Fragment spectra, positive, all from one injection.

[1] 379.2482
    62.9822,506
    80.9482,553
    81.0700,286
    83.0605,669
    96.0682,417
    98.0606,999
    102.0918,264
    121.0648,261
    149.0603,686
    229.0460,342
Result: By mass alone: 121.0648 C8H9O+, 102.0918 C5H12NO+, 98.0606 C5H8NO+, 83.0605 C4H7N2+, 81.0700 C6H9+. No confident formula. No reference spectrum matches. Retention time: 797 s.

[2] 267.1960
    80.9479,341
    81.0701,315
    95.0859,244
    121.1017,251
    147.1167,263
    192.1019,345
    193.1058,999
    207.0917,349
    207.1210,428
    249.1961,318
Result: Tentative composition C16H27O3+. This spectrum alone may not be enough to confirm it. Retention time: 801 s.

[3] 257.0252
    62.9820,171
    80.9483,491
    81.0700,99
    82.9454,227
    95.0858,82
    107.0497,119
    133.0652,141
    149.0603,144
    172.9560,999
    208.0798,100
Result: No confident formula. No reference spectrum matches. Retention time: 809 s.

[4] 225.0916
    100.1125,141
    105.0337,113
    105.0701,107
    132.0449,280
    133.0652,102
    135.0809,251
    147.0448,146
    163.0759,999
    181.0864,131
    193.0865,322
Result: C15H13O2+; most likely C15H12O2 as [M+H]+. No structure assigned. Retention time: 809 s.

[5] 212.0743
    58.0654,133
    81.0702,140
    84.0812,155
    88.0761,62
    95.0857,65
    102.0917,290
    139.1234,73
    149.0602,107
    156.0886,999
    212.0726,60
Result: By mass alone: 95.0857 C7H11+, 88.0761 C4H10NO+, 84.0812 C5H10N+, 81.0702 C6H9+, 58.0654 C3H8N+. No confident formula. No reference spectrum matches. Retention time: 810 s.

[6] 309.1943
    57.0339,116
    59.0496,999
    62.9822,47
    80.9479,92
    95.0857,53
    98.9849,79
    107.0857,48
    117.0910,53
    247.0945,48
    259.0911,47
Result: By mass alone: 117.0910 C6H13O2+, 95.0857 C7H11+, 59.0496 C3H7O+, 57.0339 C3H5O+. No confident formula. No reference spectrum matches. Retention time: 811 s.

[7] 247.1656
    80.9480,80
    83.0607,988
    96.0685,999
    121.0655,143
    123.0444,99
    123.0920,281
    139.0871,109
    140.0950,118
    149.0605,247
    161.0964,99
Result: By mass alone: 83.0607 C4H7N2+. Ranked ion formulas (unconfirmed): C11H23N2O4+ (71% of fragment height). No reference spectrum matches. Retention time: 813 s.

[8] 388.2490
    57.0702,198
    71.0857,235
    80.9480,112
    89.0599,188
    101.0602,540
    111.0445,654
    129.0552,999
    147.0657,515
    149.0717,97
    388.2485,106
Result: Ranked ion formulas (unconfirmed): C23H34NO4+ (72% of fragment height). Assuming C23H34NO4+: main product ions: 147.0657 C6H11O4+, 129.0552 C6H9O3+, 111.0445 C6H7O2+, 101.0602 C5H9O2+, 71.0857 C5H11+, 57.0702 C4H9+. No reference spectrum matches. Retention time: 814 s.

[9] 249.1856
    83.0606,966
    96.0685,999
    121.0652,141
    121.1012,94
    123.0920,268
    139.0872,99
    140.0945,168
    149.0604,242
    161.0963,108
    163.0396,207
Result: Ion formula C16H25O2+; adduct and structure open. A better scan would help confirm this. Retention time: 821 s.

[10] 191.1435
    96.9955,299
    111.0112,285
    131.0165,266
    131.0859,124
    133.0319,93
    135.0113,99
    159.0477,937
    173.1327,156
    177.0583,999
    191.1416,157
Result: Tentative composition C13H19O+. Much of the strong signal is not assigned to this ion. Retention time: 824 s.

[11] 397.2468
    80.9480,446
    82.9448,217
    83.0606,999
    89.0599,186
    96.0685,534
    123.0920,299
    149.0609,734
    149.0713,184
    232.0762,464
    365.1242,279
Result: By mass alone: 123.0920 C7H11N2+, 89.0599 C4H9O2+, 83.0606 C4H7N2+. No confident formula. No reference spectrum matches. Retention time: 825 s.

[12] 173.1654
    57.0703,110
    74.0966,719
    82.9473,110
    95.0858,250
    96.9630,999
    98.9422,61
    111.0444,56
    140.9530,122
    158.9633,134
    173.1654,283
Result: Ion formula C9H21N2O+; adduct and structure open. Retention time: 828 s.

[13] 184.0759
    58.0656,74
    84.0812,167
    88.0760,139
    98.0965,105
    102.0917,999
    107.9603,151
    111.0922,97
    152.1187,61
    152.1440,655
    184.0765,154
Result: By mass alone: 111.0922 C6H11N2+, 88.0760 C4H10NO+, 58.0656 C3H8N+. No confident formula. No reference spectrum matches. Retention time: 831 s.

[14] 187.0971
    67.0545,552 [C5H7+]
    81.0701,132 [C6H9+]
    83.0859,218 [C6H11+]
    88.0218,567
    95.0858,219 [C7H11+ (loss of C2H4O4)]
    109.1016,999 [C8H13+ (loss of CH2O4)]
    113.0237,208 [C5H5O3+ (loss of C4H10O)]
    127.0396,143 [C6H7O3+ (loss of C3H8O)]
    145.1019,97
    159.0812,97
Result: C9H15O4+; most likely C9H14O4 as [M+H]+. No structure assigned. Retention time: 831 s.

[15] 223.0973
    95.0857,541 [C7H11+]
    100.1124,999
    105.0340,619 [C7H5O+]
    119.0857,532 [C9H11+]
    143.1184,665
    147.1174,599
    163.0758,561 [C10H11O2+ (loss of C2H4O2)]
    166.0587,557
    193.1353,828
    211.0609,643
Result: C12H15O4+; most likely C12H14O4 as [M+H]+. No structure assigned. Retention time: 840 s.

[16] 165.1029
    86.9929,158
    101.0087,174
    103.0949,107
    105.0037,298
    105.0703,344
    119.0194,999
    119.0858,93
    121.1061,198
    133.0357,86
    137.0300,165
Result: Tentative composition C9H13N2O+. This spectrum alone may not be enough to confirm it. Retention time: 841 s.

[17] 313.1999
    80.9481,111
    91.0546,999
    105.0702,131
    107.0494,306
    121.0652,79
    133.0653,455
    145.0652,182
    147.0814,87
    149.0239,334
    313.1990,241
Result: By mass alone: 121.0652 C8H9O+, 107.0494 C7H7O+, 105.0702 C8H9+, 91.0546 C7H7+. No confident formula. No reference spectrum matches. Retention time: 843 s.

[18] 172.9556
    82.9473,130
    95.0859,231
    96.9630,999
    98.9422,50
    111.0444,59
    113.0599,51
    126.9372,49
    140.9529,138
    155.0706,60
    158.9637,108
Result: No confident formula. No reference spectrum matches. Retention time: 844 s.

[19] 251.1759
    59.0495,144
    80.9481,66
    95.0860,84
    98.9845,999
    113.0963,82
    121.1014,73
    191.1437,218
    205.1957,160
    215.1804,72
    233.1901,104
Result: Tentative composition C14H23N2O2+. This spectrum alone may not be enough to confirm it. Much of the strong signal is not assigned to this ion. Retention time: 845 s.

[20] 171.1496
    55.0546,37 [C4H7+]
    69.0702,103 [C5H9+]
    72.0446,473 [C3H6NO+ (loss of C6H13N)]
    83.0858,161 [C6H11+ (loss of C3H8N2O)]
    89.0712,716 [C3H9N2O+ (loss of C6H10)]
    93.0701,42 [C7H9+ (loss of C2H10N2O)]
    95.0856,36 [C7H11+ (loss of C2H8N2O)]
    97.0649,50 [C6H9O+ (loss of C3H10N2)]
    111.0810,56 [C7H11O+ (loss of C2H8N2)]
    171.1495,999 [C9H19N2O+ precursor]
Result: Tentatively 3-Cyclohexyl-1,1-dimethylurea, CN(C)C(=O)NC1CCCCC1 (C9H18N2O, [M+H]+). Retention time: 848 s.
Chance of each structure for C9H18N2O [M+H]+: 3-Cyclohexyl-1,1-dimethylurea, CN(C)C(=O)NC1CCCCC1, p=0.59; other, p=0.41

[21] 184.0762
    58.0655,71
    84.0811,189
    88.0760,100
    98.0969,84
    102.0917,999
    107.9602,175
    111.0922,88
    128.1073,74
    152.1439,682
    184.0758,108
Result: By mass alone: 111.0922 C6H11N2+, 88.0760 C4H10NO+, 58.0655 C3H8N+. No confident formula. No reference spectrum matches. Retention time: 854 s.

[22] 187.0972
    59.0495,43 [C3H7O+]
    67.0546,639 [C5H7+]
    81.0702,89 [C6H9+]
    83.0859,72 [C6H11+]
    88.0218,84
    95.0858,101 [C7H11+ (loss of C2H4O4)]
    109.1016,999 [C8H13+ (loss of CH2O4)]
    119.0858,60
    155.1072,81
    173.1180,79
Result: C9H15O4+; most likely C9H14O4 as [M+H]+. No structure assigned. Retention time: 856 s.

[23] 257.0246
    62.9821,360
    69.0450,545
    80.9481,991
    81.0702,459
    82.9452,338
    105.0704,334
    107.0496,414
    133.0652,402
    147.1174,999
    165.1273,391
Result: By mass alone: 107.0496 C7H7O+, 105.0704 C8H9+, 69.0450 C3H5N2+. No confident formula. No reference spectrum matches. Retention time: 862 s.

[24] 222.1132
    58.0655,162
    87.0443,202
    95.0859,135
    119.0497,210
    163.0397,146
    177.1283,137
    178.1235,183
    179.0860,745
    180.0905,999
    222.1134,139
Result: Tentative composition C12H16NO3+. Retention time: 865 s.

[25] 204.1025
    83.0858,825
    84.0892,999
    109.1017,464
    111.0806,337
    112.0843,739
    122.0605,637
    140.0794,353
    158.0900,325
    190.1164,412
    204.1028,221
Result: Tentative composition C12H14NO2+. A better scan would help confirm this. Retention time: 867 s.

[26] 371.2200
    61.0764,282 [C2H9N2+]
    71.0858,250 [C5H11+]
    101.0601,613 [C5H9O2+]
    106.0655,999 [C7H8N+]
    111.0444,653 [C6H7O2+]
    129.0550,659
    147.0656,322
    192.1137,212 [C10H14N3O+]
    199.1236,842 [C13H15N2+]
    285.1718,354 [C16H21N4O+ (loss of C3H6N2O)]
Result: Tentatively CN(C)NC(=O)Nc1ccc(Cc2ccc(NC(=O)NN(C)C)cc2)cc1 (C19H26N6O2, [M+H]+). Retention time: 867 s.
Chance of each structure for C19H26N6O2 [M+H]+: CN(C)NC(=O)Nc1ccc(Cc2ccc(NC(=O)NN(C)C)cc2)cc1, p=0.53; other, p=0.47

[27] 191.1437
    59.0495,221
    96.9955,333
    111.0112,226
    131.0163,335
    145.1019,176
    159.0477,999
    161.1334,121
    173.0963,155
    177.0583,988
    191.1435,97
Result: Tentative composition C13H19O+. Much of the strong signal is not assigned to this ion. Retention time: 871 s.

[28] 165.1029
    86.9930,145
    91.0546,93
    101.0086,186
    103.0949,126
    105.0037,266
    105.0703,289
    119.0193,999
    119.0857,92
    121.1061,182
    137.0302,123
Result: Tentative composition C9H13N2O+. This spectrum alone may not be enough to confirm it. Retention time: 875 s.

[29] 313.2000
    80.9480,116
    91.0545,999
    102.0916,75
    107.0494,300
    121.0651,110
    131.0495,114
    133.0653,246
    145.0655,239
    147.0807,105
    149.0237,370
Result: By mass alone: 121.0651 C8H9O+, 107.0494 C7H7O+, 102.0916 C5H12NO+, 91.0545 C7H7+. No confident formula. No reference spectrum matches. Retention time: 876 s.

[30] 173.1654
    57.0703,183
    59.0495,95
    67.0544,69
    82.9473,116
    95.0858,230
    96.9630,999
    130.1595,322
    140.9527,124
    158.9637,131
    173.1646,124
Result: C9H21N2O+; most likely C9H20N2O as [M+H]+. No structure assigned. Retention time: 879 s.

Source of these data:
MS platform: Q Exactive
Preparation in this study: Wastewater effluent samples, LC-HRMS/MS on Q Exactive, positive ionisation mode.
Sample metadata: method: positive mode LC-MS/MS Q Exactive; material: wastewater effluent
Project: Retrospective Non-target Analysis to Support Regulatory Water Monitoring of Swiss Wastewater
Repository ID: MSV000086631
